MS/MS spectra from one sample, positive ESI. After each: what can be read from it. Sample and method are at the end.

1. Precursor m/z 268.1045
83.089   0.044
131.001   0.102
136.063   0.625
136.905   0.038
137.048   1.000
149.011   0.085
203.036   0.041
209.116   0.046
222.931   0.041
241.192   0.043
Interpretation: [M+H]+ of C10H13N5O4; best candidate, uncertain: Adenosine, Nc1ncnc2c1ncn2C1OC(CO)C(O)C1O. Likely class: Purine nucleosides. Elutes at 0.7 min.
Possible structures for C10H13N5O4 [M+H]+ (probability): 62% Adenosine, Nc1ncnc2c1ncn2C1OC(CO)C(O)C1O | 38% none of these
Peaks: 137.048 C7H7NO2+• | 136.063 C5H6N5+ (C5H8O4 lost)

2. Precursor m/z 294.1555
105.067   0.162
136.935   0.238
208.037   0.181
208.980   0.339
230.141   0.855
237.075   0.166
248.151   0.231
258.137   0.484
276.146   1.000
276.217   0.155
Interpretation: Best ion formula, uncertain: C12H24NO7+. Elutes at 0.7 min.

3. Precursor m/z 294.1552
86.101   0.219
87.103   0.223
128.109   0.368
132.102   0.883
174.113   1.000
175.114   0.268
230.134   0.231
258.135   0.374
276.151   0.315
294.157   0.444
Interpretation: Best ion formula, uncertain: C12H24NO7+. Elutes at 1.2 min.

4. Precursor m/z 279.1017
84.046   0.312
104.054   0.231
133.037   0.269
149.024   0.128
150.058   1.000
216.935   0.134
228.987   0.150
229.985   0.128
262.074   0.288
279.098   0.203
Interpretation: Best ion formula, uncertain: C10H19N2O5S+. Elutes at 1.3 min.

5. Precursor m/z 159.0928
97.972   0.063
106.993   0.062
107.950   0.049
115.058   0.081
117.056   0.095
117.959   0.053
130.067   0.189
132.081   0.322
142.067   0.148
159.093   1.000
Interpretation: The ion is C10H11N2+. This scan alone may not settle the call. Elutes at 2.9 min.

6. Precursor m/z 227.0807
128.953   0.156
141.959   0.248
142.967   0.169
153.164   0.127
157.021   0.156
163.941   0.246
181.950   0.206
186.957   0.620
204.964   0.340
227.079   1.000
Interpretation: Best ion formula, uncertain: C11H12N2NaO2+. Another ion of the same compound would help confirm this. Much of the strong signal is not assigned to this ion. Elutes at 2.9 min.

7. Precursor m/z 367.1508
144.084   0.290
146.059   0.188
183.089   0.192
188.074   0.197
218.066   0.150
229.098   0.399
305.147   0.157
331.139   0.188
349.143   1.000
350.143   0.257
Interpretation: Ion C17H23N2O7+, likely [M+H]+ of C17H22N2O7; structure open. This scan alone may not settle the call. Elutes at 3.1 min.
Peaks: 349.143 C17H21N2O6+ (H2O lost) | 229.098 C13H13N2O2+ (C4H10O5 lost) | 218.066 C8H12NO6+ (C9H11NO lost) | 183.089 C6H15O6+ (C11H8N2O lost)

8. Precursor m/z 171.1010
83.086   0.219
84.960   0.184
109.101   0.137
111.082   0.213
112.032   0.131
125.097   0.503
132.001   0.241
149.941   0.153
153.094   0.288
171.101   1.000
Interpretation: Mass differences fit CH2O2 to 125.097. No confident formula. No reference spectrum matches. Elutes at 3.6 min.

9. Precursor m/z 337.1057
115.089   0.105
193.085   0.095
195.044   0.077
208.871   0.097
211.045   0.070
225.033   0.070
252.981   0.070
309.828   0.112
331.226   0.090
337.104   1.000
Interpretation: No confident formula. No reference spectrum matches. Elutes at 4.0 min.

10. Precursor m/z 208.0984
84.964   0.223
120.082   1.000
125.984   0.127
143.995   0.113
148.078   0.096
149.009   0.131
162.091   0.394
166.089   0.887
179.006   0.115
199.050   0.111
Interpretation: Mass differences fit C2H2O to 166.089. No confident formula. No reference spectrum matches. Elutes at 4.0 min.

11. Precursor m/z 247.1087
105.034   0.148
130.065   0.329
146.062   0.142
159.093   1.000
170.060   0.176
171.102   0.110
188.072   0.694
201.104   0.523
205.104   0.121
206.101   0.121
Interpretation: Best ion formula, uncertain: C13H15N2O3+. Another ion of the same compound would help confirm this. Elutes at 4.2 min.
Peaks: 201.104 C12H13N2O+ (CH2O2 lost) | 188.072 C11H10NO2+ (C2H5NO lost) | 159.093 C10H11N2+ (C3H4O3 lost) | 146.062 C9H8NO+ (C4H7NO2 lost) | 105.034 C7H5O+ (C6H10N2O2 lost)

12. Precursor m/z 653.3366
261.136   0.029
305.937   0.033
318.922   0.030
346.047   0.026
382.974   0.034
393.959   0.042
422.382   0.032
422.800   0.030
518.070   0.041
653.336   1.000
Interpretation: Best ion formula, uncertain: C28H54NaO15+. Another ion of the same compound would help confirm this. Elutes at 4.4 min.

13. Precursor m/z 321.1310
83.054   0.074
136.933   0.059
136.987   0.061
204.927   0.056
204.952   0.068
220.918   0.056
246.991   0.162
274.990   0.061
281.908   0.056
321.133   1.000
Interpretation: The ion is C15H22NaO6+. Another ion of the same compound would help confirm this. Elutes at 4.4 min.

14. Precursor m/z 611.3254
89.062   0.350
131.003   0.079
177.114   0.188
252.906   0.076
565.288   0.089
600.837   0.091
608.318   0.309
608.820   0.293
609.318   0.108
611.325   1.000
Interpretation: Mass differences fit C2H6O to 565.288. No confident formula. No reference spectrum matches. Elutes at 4.9 min.

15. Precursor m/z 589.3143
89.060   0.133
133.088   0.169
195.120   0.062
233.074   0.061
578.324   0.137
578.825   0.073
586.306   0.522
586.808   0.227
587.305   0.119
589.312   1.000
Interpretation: No confident formula. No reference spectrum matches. Elutes at 4.9 min.

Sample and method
Sample origin: Mus musculus
Instrument: maXis 4G
Extract: methanol
Dose: 10x dilution
Setting: germ-free
Material: peripheral blood plasma
Project: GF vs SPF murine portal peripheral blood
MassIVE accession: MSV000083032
